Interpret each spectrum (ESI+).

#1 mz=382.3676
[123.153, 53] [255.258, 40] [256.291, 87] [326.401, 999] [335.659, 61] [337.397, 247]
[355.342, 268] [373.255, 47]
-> Ion formula C24H48NO2+; adduct and structure open. This scan alone may not settle the call. Some main peaks are unassigned, so the spectrum may be mixed. Observed at 28.6 min.

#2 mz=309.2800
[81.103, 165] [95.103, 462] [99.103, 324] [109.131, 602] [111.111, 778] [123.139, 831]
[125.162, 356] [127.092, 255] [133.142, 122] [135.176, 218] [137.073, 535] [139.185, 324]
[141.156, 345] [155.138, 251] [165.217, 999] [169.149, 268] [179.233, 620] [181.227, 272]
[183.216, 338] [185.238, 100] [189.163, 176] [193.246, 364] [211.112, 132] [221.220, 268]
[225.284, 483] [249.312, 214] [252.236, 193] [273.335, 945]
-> Ion formula C20H37O2+; adduct and structure open. This scan alone may not settle the call. Some main peaks are unassigned, so the spectrum may be mixed. Observed at 28.6 min.

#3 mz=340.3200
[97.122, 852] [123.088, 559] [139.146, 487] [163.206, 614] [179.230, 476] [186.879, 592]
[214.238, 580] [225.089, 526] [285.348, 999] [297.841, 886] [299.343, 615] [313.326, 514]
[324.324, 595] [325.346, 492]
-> Best ion formula, uncertain: C21H42NO2+. This scan alone may not settle the call. Some main peaks are unassigned, so the spectrum may be mixed. Observed at 28.6 min.

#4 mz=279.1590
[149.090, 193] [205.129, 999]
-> Ion formula C16H23O4+; adduct and structure open. This scan alone may not settle the call. Some main peaks are unassigned, so the spectrum may be mixed. Observed at 28.6 min.

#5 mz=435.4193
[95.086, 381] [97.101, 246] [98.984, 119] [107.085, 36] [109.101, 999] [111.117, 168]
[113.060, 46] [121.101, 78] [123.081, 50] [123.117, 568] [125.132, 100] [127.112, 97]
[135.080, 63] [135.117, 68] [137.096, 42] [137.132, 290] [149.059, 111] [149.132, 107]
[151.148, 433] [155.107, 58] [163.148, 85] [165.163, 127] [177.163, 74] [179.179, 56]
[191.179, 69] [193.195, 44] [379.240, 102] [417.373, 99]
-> Candidate ion formulas, none certain: C29H55O2+ (score 0.58, explains 88%). Assuming C29H55O2+: assigned ions: 193.195 C14H25+, 191.179 C14H23+, 179.179 C13H23+, 177.163 C13H21+, 165.163 C12H21+, 163.148 C12H19+, 155.107 C9H15O2+, 151.148 C11H19+, 149.132 C11H17+, 137.132 C10H17+, 137.096 C9H13O+, 135.117 C10H15+, 135.080 C9H11O+, 127.112 C8H15O+, 125.132 C9H17+, 123.117 C9H15+, 123.081 C8H11O+, 121.101 C9H13+, 113.060 C6H9O2+, 111.117 C8H15+, 109.101 C8H13+, 97.101 C7H13+, 95.086 C7H11+. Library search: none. Observed at 28.6 min.

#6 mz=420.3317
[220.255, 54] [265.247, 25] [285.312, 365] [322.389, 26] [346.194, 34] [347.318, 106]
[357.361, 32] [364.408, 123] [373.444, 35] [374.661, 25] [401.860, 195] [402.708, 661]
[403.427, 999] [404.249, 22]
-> Best ion formula, uncertain: C22H46NO6+. This scan alone may not settle the call. Observed at 28.7 min.

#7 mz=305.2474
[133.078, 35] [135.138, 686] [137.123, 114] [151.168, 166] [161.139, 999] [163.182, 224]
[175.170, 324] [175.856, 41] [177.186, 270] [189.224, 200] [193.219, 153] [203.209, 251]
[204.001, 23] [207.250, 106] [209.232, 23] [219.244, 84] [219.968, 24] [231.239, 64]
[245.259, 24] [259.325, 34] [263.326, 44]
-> Ion formula C20H33O2+; adduct and structure open. This scan alone may not settle the call. Some main peaks are unassigned, so the spectrum may be mixed. Observed at 28.7 min.

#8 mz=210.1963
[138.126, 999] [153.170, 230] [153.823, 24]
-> Ion formula C12H24N3+; adduct and structure open. This scan alone may not settle the call. Observed at 28.7 min.

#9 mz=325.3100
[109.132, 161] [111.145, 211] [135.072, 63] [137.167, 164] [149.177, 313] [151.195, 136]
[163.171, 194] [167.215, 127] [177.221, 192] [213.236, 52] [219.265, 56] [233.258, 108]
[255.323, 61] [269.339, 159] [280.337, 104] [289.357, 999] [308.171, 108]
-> Ion formula C21H41O2+; adduct and structure open. This scan alone may not settle the call. Some main peaks are unassigned, so the spectrum may be mixed. Observed at 28.7 min.

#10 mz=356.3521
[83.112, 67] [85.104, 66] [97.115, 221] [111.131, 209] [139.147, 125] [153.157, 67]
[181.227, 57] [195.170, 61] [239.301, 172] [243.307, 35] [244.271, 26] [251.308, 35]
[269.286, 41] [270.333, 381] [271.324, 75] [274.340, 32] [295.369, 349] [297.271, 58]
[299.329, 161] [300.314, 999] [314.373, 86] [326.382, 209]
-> Best ion formula, uncertain: C22H46NO2+. Some main peaks are unassigned, so the spectrum may be mixed. Observed at 28.8 min.

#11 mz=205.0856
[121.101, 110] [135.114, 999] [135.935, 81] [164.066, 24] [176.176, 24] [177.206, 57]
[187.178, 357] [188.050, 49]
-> Best ion formula, uncertain: C12H13O3+. This scan alone may not settle the call. Some main peaks are unassigned, so the spectrum may be mixed. Observed at 28.8 min.

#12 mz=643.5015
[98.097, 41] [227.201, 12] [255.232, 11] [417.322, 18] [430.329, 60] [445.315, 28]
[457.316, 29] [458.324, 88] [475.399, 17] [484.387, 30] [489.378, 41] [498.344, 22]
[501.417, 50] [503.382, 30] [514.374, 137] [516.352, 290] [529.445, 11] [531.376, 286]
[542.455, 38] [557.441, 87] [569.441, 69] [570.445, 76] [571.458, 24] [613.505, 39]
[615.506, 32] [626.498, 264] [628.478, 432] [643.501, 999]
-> Reads as inorganic or metal-containing ion. This scan alone may not settle the call. Confidence 0.77. Observed at 28.8 min.

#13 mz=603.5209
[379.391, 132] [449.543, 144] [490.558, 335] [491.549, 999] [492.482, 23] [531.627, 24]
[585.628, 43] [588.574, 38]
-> Reads as inorganic or metal-containing ion. This scan alone may not settle the call. Confidence 0.78. Observed at 28.9 min.

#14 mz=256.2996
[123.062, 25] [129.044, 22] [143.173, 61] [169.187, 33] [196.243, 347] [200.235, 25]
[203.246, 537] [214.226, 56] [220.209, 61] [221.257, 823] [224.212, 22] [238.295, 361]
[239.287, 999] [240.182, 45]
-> Best ion formula, uncertain: C17H38N+. Some main peaks are unassigned, so the spectrum may be mixed. Observed at 28.9 min.

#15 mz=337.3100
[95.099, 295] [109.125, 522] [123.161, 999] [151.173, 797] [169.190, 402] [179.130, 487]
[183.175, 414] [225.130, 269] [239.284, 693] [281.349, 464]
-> Ion formula C22H41O2+; adduct and structure open. This scan alone may not settle the call. Some main peaks are unassigned, so the spectrum may be mixed. Observed at 29.0 min.

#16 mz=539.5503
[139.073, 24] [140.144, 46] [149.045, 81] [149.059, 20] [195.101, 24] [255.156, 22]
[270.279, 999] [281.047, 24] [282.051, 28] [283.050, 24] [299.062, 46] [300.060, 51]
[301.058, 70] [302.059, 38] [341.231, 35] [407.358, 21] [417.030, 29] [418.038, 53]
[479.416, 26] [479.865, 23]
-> Best ion formula, uncertain: C34H71N2O2+. Confidence 0.83. Observed at 29.0 min.
Peak formulas, by exact mass: m/z 270.279 C17H36NO+ | m/z 140.144 C9H18N+

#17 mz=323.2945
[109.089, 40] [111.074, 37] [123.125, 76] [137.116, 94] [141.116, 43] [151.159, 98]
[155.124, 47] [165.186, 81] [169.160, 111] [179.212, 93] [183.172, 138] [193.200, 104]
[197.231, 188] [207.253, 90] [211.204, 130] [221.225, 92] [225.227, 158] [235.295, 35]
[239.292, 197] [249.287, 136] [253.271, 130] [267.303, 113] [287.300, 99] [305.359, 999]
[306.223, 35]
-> Ion formula C21H39O2+; adduct and structure open. This scan alone may not settle the call. Some main peaks are unassigned, so the spectrum may be mixed. Observed at 29.1 min.

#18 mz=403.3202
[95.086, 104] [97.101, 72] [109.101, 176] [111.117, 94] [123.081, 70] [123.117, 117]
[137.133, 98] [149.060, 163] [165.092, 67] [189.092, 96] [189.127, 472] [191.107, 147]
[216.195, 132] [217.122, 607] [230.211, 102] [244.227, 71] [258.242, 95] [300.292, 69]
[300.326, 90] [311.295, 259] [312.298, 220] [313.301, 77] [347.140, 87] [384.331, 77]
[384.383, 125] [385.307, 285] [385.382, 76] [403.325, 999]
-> Low-mass fragments fit 137.133 C10H17+, 123.117 C9H15+, 123.081 C8H11O+, 111.117 C8H15+, 109.101 C8H13+, 97.101 C7H13+, 95.086 C7H11+. Formula: undetermined. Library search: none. Observed at 29.2 min.

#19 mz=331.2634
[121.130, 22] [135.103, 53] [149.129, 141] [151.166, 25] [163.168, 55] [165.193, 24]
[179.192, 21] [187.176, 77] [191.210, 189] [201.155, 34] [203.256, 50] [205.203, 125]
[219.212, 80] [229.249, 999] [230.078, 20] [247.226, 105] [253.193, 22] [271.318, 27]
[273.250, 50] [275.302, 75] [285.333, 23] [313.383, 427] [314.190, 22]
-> Best ion formula, uncertain: C22H35O2+. This scan alone may not settle the call. Some main peaks are unassigned, so the spectrum may be mixed. Observed at 29.2 min.

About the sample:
Source: Homo sapiens
MS platform: LTQ Orbitrap Velos
Preparation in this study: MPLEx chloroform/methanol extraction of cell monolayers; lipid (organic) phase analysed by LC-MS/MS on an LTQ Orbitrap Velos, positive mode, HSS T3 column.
Material: primary human airway epithelial cells
Method: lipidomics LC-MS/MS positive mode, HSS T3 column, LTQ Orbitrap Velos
Treatment: icMERS-CoV infection
Time: 24 h
Study: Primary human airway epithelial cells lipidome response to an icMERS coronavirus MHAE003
